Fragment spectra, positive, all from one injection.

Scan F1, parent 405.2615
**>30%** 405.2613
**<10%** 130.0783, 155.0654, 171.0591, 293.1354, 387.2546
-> Ion formula C22H38NaO5+; adduct and structure open. This ion alone may not settle the call. RT 363 s.

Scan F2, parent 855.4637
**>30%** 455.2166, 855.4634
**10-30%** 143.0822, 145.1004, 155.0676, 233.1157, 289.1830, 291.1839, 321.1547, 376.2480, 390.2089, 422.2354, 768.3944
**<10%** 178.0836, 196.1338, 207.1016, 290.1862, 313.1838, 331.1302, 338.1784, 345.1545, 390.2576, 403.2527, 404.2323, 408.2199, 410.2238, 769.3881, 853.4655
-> Small ions: 145.1004 C11H13+. RT 418 s.

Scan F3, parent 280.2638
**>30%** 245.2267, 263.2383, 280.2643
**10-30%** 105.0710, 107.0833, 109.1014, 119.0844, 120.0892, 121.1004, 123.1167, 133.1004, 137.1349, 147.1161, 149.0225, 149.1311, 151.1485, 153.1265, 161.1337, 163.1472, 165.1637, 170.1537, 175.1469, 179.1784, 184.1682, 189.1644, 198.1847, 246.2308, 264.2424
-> Neutral losses: H2O + NH3 to 245.2267. Assigned ions: 263.2383 C18H31O+, 245.2267 C18H29+. Probably FA 18:2 amide, C18H33NO, as [M+H]+. (p = 0.71). RT 427 s.

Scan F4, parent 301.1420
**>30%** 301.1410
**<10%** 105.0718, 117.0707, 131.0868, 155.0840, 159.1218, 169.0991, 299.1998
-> Neutral losses: C5H8O4 to 169.0991, C6H10O4 to 155.0840. Ion formula probably C16H22NaO4+. RT 371 s.

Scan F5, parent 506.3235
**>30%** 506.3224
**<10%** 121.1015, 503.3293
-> Ion formula probably C30H45NNaO4+. This ion alone may not settle the call. RT 380 s.

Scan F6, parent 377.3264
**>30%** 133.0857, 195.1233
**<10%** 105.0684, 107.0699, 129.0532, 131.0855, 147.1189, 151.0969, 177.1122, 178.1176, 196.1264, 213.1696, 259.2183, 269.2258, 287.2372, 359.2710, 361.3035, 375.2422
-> Fragments: 195.1233 C8H19O5+, 151.0969 C6H15O4+. [M+H]+ of C21H44O5; a weak lead is 2-[2-[2-(2-tridecoxyethoxy)ethoxy]ethoxy]ethanol, CCCCCCCCCCCCCOCCOCCOCCOCCO or something close to it. Likely class: Organooxygen compounds. (p = 0.55). RT 434 s.
Possible structures for C21H44O5 [M+H]+ (probability): 2-[2-[2-(2-tridecoxyethoxy)ethoxy]ethoxy]ethanol, CCCCCCCCCCCCCOCCOCCOCCOCCO: 0.55 | not listed: 0.45

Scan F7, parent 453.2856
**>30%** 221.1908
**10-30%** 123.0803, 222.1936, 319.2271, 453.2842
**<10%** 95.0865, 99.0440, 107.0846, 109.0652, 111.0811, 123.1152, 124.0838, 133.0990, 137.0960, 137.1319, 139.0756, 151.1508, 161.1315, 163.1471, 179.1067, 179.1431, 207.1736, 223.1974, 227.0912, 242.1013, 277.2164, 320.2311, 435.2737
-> Ion formula probably C25H41O7+. (p = 0.51). RT 414 s.

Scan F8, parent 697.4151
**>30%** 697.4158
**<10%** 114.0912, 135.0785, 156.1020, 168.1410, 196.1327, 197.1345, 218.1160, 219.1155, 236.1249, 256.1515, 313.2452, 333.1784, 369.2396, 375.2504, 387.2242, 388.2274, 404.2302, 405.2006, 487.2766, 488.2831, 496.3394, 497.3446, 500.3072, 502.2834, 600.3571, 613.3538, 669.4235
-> Fragments: 196.1327 C11H18NO2+, 114.0912 C6H12NO+. [M+Na]+ of C36H58N4O8; a weak lead is Veraguamide H, C#CCCCC1OC(=O)C(C(C)C)N(C)C(=O)C2CCCN2C(=O)C(C(C)C)OC(=O)C(C(C)C)N(C)C(=O)C(C(C)C)NC(=O)C1C or something close to it. (p = 0.51). RT 381 s.
Possible structures for C36H58N4O8 [M+Na]+ (probability): Veraguamide H, C#CCCCC1OC(=O)C(C(C)C)N(C)C(=O)C2CCCN2C(=O)C(C(C)C)OC(=O)C(C(C)C)N(C)C(=O)C(C(C)C)NC(=O)C1C: 0.51 | not listed: 0.49

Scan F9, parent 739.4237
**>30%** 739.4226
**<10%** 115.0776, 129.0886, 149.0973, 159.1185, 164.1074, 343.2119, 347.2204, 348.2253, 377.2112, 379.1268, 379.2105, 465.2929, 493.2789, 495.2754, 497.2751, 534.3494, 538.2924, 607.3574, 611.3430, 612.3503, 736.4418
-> Ion C37H64NaO13+, likely [M+Na]+ of C37H64O13; structure open. This ion alone may not settle the call. (p = 0.71). RT 409 s.

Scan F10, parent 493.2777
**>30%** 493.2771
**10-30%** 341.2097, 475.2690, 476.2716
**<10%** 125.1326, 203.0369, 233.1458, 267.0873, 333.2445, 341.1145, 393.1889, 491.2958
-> Small ions: 125.1326 C9H17+. RT 396 s.

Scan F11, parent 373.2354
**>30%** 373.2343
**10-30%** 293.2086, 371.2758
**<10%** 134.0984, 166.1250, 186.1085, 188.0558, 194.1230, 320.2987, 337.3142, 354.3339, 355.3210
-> Ion formula C21H34NaO4+; adduct and structure open. A better scan would help confirm this. RT 360 s.

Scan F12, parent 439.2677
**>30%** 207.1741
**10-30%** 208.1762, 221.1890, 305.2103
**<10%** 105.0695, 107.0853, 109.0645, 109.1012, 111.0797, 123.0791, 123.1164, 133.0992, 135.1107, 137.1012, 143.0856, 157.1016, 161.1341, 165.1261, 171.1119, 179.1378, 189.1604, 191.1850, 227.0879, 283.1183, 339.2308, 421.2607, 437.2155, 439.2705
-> Small ions: 109.1012 C8H13+, 107.0853 C8H11+. RT 377 s.

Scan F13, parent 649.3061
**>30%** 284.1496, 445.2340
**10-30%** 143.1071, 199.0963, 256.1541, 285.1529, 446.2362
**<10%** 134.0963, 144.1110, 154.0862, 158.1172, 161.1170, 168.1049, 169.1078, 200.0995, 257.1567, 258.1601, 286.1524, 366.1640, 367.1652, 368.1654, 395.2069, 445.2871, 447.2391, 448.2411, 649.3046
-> Ion C35H45N4O6S+, likely [M+H]+ of C35H44N4O6S; structure open. (p = 0.86). RT 357 s.

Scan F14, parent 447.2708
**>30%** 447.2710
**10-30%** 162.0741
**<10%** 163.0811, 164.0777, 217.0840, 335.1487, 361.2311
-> Ion formula probably C24H40NaO6+. A better scan would help confirm this. RT 408 s.

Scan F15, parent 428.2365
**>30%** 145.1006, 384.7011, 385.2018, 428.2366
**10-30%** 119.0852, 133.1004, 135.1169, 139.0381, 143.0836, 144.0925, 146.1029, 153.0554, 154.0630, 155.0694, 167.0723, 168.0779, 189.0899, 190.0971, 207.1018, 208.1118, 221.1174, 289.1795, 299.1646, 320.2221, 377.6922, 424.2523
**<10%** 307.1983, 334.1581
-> Small ions: 153.0554 C8H9O3+, 145.1006 C11H13+, 119.0852 C9H11+. RT 417 s.

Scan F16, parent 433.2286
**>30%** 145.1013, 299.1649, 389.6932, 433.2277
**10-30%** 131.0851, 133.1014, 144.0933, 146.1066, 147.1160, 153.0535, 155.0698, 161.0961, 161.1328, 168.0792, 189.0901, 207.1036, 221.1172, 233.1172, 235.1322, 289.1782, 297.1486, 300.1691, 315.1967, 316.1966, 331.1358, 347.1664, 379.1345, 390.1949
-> Small ions: 161.1328 C12H17+, 145.1013 C11H13+, 131.0851 C10H11+. RT 403 s.

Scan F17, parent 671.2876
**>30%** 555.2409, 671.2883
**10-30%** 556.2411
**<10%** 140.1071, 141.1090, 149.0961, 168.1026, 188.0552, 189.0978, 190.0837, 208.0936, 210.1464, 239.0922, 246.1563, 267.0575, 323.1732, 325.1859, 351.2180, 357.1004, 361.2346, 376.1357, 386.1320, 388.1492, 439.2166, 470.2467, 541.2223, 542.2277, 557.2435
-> Ion C35H44N4NaO6S+, likely [M+Na]+ of C35H44N4O6S; structure open. This ion alone may not settle the call. (p = 0.80). RT 357 s.

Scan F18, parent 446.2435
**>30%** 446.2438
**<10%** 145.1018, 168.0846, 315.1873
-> Ion C24H38ClNNaO3+, likely [M+Na]+ of C24H38ClNO3; structure open. This ion alone may not settle the call. (p = 0.88). RT 384 s.

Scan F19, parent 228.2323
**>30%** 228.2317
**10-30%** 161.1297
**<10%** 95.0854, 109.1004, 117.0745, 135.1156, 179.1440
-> Peaks explained: 109.1004 C8H13+, 95.0854 C7H11+. Ion formula probably C14H30NO+. RT 378 s.

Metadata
Organism or sample type: Cyanobacteria
Instrument: maXis
Study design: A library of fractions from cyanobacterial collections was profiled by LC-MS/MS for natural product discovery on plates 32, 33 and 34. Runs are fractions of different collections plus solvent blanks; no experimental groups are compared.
Study: Cyanobacteria Plate 32 33 34
Tags: cyanobacterial extracts
